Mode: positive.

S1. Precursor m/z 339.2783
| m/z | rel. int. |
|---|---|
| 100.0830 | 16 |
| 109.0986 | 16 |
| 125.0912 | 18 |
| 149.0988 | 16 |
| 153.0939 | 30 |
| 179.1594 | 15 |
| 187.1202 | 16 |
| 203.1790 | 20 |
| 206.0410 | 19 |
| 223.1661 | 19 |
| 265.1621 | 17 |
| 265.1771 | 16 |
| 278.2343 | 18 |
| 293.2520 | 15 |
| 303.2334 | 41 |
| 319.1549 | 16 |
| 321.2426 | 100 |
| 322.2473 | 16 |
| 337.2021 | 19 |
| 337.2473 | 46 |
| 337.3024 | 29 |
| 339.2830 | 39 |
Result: No confident formula. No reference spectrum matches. RT = 921 s

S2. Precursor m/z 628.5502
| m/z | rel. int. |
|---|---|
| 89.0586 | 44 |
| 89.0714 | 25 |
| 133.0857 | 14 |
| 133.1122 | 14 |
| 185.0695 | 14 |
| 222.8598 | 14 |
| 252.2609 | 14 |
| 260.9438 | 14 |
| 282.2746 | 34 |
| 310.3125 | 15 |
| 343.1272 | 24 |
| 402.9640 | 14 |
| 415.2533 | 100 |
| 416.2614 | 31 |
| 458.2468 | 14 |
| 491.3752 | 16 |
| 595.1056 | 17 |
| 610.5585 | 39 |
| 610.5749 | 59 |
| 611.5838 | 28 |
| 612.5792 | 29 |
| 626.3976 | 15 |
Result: Low-mass fragments fit 89.0714 C3H9N2O+, 89.0586 C4H9O2+. Commonly read as 89.0586 (polyethylene glycol unit), though other structures fit. No confident formula. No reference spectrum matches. RT = 933 s

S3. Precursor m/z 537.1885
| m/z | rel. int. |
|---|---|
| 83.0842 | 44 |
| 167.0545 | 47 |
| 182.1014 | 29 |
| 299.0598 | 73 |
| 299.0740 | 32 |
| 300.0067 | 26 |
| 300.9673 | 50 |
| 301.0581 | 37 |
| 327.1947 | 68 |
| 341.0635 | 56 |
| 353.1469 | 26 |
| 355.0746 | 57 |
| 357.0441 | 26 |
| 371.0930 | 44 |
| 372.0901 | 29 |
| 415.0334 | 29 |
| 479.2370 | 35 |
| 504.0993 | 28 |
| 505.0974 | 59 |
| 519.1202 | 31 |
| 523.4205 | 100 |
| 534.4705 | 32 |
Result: Low-mass fragments fit 83.0842 C6H11+. No confident formula. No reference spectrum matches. RT = 938 s

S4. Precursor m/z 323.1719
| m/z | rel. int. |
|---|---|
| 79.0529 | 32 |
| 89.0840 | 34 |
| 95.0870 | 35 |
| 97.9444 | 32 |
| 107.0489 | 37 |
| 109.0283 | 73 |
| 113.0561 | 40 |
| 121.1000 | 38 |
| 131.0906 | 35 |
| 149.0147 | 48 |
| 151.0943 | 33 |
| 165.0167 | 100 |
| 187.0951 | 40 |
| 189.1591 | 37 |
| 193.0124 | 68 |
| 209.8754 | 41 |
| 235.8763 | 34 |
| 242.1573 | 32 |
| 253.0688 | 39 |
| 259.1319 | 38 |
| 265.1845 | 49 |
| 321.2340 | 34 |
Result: Low-mass fragments fit 95.0870 C7H11+. No confident formula. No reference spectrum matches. RT = 938 s

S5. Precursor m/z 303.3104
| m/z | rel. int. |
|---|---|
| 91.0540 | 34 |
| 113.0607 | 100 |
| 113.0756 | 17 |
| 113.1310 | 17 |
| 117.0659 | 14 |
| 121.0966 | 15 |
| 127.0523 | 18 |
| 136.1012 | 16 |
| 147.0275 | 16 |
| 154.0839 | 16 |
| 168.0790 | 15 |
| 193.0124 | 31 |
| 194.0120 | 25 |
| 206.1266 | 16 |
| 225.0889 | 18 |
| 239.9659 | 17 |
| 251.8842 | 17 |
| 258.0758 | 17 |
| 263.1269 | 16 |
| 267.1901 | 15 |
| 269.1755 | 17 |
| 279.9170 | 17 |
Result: No confident formula. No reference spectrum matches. RT = 946 s

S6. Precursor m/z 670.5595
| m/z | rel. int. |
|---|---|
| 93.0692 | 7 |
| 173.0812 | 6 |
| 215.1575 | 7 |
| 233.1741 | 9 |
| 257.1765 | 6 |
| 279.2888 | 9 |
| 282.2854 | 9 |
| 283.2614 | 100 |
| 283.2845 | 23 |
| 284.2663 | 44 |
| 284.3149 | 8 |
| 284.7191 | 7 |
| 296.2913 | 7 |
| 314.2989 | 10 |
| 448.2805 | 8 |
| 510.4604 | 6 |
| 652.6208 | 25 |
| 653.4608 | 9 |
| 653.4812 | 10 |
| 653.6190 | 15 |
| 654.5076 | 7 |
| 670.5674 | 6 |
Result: Candidate ion formulas, none certain: C39H77NO5P+ (score 0.09, explains 52%). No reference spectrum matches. RT = 949 s

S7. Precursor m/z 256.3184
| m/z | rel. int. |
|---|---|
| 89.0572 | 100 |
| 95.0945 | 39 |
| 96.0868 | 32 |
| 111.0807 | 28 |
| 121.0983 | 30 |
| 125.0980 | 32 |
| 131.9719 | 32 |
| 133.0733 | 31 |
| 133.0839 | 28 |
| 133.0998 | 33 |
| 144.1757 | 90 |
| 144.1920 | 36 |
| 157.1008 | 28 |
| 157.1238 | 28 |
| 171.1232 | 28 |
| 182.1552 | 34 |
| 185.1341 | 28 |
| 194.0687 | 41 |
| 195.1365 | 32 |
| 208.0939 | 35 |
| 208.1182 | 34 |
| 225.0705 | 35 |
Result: No confident formula. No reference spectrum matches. RT = 951 s

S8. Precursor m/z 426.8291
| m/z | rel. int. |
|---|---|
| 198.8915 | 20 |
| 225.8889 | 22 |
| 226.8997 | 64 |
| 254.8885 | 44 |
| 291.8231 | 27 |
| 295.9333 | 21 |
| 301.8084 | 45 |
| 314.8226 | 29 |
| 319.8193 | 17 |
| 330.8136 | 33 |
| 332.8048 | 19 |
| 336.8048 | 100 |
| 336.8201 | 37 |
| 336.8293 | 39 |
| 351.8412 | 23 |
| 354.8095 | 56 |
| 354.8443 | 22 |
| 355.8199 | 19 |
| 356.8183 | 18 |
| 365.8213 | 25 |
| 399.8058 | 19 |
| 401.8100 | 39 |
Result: No confident formula. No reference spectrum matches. RT = 1035 s

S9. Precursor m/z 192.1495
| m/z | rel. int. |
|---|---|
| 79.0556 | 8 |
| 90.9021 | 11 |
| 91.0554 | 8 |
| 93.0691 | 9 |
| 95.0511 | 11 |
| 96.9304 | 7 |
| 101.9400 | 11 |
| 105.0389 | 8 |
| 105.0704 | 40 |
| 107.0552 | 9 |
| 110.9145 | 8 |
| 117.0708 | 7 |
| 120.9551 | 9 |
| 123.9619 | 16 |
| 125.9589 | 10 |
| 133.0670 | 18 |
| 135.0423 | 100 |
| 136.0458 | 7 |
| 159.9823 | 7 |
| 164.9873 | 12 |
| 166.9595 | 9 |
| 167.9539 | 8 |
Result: Low-mass fragments fit 79.0556 C6H7+. No confident formula. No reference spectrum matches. RT = 1047 s

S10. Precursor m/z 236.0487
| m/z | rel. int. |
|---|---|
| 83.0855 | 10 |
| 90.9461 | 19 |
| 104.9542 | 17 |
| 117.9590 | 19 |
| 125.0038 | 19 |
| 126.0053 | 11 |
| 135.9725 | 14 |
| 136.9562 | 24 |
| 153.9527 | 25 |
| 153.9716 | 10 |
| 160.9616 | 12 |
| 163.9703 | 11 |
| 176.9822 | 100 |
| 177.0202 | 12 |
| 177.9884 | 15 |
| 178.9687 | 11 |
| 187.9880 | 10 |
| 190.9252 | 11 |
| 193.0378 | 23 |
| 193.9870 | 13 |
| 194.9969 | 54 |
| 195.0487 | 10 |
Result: No confident formula. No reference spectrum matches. RT = 1087 s

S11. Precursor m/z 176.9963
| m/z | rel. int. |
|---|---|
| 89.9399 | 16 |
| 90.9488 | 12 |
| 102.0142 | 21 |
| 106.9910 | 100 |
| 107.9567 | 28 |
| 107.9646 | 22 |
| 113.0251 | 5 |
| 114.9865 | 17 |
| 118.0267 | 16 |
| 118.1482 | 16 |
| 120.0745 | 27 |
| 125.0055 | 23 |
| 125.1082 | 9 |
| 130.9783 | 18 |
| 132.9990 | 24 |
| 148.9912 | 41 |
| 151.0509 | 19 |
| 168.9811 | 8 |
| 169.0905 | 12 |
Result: Low-mass fragments fit 113.0251 C5H5O3+. No confident formula. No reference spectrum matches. RT = 1099 s

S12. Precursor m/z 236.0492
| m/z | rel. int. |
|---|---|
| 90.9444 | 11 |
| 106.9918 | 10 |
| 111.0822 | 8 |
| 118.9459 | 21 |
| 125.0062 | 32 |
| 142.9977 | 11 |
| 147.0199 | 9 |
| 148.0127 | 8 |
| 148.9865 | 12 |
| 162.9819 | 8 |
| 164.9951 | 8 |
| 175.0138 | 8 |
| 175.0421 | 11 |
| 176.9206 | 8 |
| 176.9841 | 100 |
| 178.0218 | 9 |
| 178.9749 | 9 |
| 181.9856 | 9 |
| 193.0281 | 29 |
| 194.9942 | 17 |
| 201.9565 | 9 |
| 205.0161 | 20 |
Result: No confident formula. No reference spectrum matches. RT = 1130 s

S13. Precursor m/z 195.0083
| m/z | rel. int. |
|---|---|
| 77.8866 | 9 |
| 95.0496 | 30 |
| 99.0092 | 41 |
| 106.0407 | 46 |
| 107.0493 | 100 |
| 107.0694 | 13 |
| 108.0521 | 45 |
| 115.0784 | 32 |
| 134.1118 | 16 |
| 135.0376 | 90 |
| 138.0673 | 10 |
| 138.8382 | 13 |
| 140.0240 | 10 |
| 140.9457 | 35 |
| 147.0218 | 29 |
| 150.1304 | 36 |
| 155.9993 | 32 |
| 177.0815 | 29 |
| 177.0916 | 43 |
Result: Low-mass fragments fit 99.0092 C4H3O3+. No confident formula. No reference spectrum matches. RT = 1140 s
